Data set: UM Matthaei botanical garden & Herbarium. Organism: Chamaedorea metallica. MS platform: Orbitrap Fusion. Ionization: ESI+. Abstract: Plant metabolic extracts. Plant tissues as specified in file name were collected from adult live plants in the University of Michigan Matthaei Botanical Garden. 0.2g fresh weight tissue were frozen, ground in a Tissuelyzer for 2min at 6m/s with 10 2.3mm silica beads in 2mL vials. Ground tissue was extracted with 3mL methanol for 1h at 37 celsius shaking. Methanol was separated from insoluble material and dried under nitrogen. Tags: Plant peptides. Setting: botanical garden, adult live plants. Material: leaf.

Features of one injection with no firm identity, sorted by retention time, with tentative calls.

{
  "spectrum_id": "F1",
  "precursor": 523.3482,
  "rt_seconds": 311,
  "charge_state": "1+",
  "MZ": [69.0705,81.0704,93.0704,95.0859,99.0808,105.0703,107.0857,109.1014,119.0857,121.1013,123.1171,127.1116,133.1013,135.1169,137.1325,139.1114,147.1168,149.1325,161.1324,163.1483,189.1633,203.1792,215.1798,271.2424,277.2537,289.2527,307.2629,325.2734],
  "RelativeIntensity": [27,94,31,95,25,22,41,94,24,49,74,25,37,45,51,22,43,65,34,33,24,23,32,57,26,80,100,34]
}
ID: Small ions: 163.1483 C12H19+, 161.1324 C12H17+, 149.1325 C11H17+, 147.1168 C11H15+, 137.1325 C10H17+, 135.1169 C10H15+, 133.1013 C10H13+, 123.1171 C9H15+, 121.1013 C9H13+, 119.0857 C9H11+, 109.1014 C8H13+, 107.0857 C8H11+, 105.0703 C8H9+, 99.0808 C6H11O+, 95.0859 C7H11+, 93.0704 C7H9+, 81.0704 C6H9+, 69.0705 C5H9+. Formula candidates: C27H47N4O6+, score 0.10. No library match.

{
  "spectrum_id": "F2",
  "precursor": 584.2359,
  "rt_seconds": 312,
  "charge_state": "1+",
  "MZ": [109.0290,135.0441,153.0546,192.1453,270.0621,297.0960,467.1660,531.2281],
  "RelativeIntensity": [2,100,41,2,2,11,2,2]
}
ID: Best ion formula, uncertain: C27H38NO13+. A better scan would help confirm this.
Annotated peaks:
  135.0441 = C8H7O2+
  153.0546 = C8H9O3+
  297.0960 = C14H17O7+

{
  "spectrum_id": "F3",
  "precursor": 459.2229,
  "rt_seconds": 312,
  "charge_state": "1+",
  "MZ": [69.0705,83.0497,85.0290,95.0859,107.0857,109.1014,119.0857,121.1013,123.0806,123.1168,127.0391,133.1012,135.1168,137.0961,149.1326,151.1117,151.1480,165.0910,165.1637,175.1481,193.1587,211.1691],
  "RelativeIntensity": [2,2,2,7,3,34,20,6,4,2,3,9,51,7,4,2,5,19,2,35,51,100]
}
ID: Tentatively CC1=CC(=O)CC(C)(C)C1CCC(C)OC1OC(COC(=O)CC(=O)O)C(O)C(O)C1O or a related isomer (C22H34O10, [M+H]+). Class: Fatty Acyls.
Ranked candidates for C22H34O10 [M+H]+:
  CC1=CC(=O)CC(C)(C)C1CCC(C)OC1OC(COC(=O)CC(=O)O)C(O)C(O)C1O (0.70)
  none of these (0.30)
Annotated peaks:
  95.0859 = C7H11+
  109.1014 = C8H13+
  119.0857 = C9H11+
  121.1013 = C9H13+
  123.0806 = C8H11O+
  133.1012 = C10H13+
  135.1168 = C10H15+
  137.0961 = C9H13O+
  149.1326 = C11H17+
  151.1480 = C11H19+
  165.0910 = C10H13O2+
  175.1481 = C13H19+
  193.1587 = C13H21O+
  211.1691 = C13H23O2+

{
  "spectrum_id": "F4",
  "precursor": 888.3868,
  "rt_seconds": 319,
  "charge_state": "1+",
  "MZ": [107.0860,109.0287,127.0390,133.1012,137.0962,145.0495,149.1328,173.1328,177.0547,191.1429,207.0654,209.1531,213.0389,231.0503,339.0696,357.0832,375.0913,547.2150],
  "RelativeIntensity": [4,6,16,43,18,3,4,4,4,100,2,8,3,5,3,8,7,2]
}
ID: Best ion formula, uncertain: C41H62NO20+. Another ion of the same compound would help confirm this.
Annotated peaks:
  109.0287 = C6H5O2+
  133.1012 = C10H13+
  137.0962 = C9H13O+
  149.1328 = C11H17+
  177.0547 = C10H9O3+
  191.1429 = C13H19O+
  209.1531 = C13H21O2+
  231.0503 = C9H11O7+
  357.0832 = C15H17O10+
  375.0913 = C15H19O11+

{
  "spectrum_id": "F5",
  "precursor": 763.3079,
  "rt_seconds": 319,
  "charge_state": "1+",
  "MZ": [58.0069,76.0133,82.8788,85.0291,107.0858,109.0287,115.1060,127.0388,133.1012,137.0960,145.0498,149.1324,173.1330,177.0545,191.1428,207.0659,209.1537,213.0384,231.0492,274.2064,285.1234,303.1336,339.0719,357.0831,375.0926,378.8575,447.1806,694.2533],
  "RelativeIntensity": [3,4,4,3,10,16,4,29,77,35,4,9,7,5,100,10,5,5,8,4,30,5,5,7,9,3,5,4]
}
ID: Small ions: 173.1330 C13H17+, 149.1324 C11H17+, 133.1012 C10H13+, 109.0287 C6H5O2+, 107.0858 C8H11+. No confident formula. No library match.

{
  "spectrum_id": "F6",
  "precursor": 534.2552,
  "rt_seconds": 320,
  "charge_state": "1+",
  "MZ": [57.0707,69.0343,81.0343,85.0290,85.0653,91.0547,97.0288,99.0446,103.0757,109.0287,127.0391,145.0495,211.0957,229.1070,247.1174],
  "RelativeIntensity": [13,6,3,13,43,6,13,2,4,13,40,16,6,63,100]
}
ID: Best ion formula, uncertain: C22H41NNaO12+. Another ion of the same compound would help confirm this.
Annotated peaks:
  57.0707 = C4H9+
  69.0343 = C4H5O+
  85.0290 = C4H5O2+
  85.0653 = C5H9O+
  91.0547 = C7H7+
  97.0288 = C5H5O2+
  109.0287 = C6H5O2+
  145.0495 = C6H9O4+
  211.0957 = C9H16NaO4+
  229.1070 = C11H17O5+
  247.1174 = C11H19O6+

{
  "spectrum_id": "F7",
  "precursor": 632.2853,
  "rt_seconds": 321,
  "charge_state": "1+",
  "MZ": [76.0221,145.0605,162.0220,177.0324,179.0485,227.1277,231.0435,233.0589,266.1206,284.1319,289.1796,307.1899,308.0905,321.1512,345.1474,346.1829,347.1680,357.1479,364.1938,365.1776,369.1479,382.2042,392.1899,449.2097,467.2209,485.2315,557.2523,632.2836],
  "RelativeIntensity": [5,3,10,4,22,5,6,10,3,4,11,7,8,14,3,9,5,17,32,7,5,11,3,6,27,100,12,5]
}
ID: Best ion formula, uncertain: C28H46N3O11S+.
Annotated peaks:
  76.0221 = C2H6NS+
  162.0220 = C5H8NO3S+
  179.0485 = C5H11N2O3S+
  227.1277 = C12H19O4+
  289.1796 = C18H25O3+
  307.1899 = C18H27O4+
  308.0905 = C10H18N3O6S+
  357.1479 = C16H25N2O5S+
  364.1938 = C20H30NO3S+
  369.1479 = C17H25N2O5S+
  382.2042 = C20H32NO4S+
  557.2523 = C26H41N2O9S+ (loss of C2H5NO2)
  632.2836 = precursor

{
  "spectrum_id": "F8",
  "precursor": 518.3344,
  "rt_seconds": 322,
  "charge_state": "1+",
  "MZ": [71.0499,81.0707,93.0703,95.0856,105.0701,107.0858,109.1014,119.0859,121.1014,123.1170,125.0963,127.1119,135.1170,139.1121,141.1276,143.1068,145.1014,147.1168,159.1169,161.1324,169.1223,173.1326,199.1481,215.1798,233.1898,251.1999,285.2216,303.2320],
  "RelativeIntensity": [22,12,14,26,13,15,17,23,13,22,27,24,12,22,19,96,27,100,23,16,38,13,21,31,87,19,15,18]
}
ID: Small ions: 173.1326 C13H17+, 161.1324 C12H17+, 159.1169 C12H15+, 147.1168 C11H15+, 145.1014 C11H13+, 139.1121 C9H15O+, 135.1170 C10H15+, 123.1170 C9H15+, 121.1014 C9H13+, 119.0859 C9H11+, 109.1014 C8H13+, 107.0858 C8H11+, 105.0701 C8H9+, 95.0856 C7H11+, 93.0703 C7H9+, 81.0707 C6H9+, 71.0499 C4H7O+. Formula candidates: C26H48NO9+, score 0.19. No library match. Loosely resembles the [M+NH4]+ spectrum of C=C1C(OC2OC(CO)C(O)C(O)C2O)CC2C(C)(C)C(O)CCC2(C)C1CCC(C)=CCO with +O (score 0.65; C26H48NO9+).
